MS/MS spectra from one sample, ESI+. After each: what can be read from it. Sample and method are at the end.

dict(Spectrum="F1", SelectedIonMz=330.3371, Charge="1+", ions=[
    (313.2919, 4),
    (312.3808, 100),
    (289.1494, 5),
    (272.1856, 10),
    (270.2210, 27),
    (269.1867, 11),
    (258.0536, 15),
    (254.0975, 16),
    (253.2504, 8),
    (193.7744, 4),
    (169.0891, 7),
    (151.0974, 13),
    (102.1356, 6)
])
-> Tentative composition C20H44NO2+. Some main peaks are unassigned, so the spectrum may be mixed. Retention 25.3 min.

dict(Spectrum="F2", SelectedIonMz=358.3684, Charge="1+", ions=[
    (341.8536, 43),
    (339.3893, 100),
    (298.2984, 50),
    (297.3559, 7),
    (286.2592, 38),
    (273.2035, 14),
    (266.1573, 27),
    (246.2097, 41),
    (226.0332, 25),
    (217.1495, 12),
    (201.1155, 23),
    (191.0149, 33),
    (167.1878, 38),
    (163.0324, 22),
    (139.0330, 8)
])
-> Tentative composition C22H48NO2+. Retention 25.3 min.

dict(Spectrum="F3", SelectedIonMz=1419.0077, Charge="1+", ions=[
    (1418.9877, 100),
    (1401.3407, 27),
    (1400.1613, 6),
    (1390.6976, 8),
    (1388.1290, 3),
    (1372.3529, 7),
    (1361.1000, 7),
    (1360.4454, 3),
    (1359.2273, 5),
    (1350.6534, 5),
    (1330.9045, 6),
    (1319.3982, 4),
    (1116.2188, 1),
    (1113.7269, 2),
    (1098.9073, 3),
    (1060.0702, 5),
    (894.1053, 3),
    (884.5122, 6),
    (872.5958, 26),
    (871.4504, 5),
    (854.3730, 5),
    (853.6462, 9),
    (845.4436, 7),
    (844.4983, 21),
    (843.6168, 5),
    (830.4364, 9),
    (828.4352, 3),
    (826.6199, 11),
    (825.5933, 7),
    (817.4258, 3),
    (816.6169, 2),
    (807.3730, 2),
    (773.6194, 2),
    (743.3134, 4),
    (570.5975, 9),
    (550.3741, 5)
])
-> Tentative composition C77H146NO17P2+. Retention 25.4 min.

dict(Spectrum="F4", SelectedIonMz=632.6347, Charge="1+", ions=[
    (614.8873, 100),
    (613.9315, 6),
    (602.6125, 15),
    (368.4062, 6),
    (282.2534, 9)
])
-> Likely inorganic or metal-containing ion. (p = 0.65). Retention 25.4 min.

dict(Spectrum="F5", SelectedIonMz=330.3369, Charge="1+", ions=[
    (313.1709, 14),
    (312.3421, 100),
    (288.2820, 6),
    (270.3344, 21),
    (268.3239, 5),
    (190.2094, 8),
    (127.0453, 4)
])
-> Tentative composition C20H44NO2+. Some main peaks are unassigned, so the spectrum may be mixed. Retention 25.5 min.

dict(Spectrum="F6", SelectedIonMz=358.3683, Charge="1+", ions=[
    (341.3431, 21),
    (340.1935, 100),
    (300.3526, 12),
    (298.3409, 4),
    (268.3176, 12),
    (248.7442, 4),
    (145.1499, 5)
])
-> The ion is C22H48NO2+. Some main peaks are unassigned, so the spectrum may be mixed. Retention 25.5 min.

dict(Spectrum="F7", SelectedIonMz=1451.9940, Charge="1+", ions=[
    (604.5390, 27),
    (603.5358, 24),
    (576.5080, 26),
    (575.5053, 31),
    (275.9742, 4),
    (274.9700, 100, "C3H10NaO9P2+"),
    (265.2538, 6, "C18H33O+"),
    (256.9597, 11, "C3H8NaO8P2+"),
    (176.9922, 4),
    (135.1169, 4, "C10H15+"),
    (121.1010, 3),
    (95.0860, 5, "C7H11+")
])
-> C79H146NaO17P2+; most likely C79H146O17P2 as [M+Na]+. No structure assigned. Class: Glycerophospholipids. This scan alone may not settle the call. (p = 0.73). Retention 25.5 min.

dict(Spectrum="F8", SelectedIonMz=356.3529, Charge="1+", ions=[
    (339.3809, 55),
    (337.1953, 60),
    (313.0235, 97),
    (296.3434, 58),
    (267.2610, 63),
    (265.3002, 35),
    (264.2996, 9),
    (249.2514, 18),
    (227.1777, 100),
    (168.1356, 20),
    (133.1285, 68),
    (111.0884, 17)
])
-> The ion is C22H46NO2+. Some main peaks are unassigned, so the spectrum may be mixed. Retention 25.5 min.

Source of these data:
Species: Homo sapiens
MS platform: LTQ Orbitrap Velos
Sample: strain: HEK293T; time: 48 h; material: cells; treatment: viral protein NSP2 plasmid
Title: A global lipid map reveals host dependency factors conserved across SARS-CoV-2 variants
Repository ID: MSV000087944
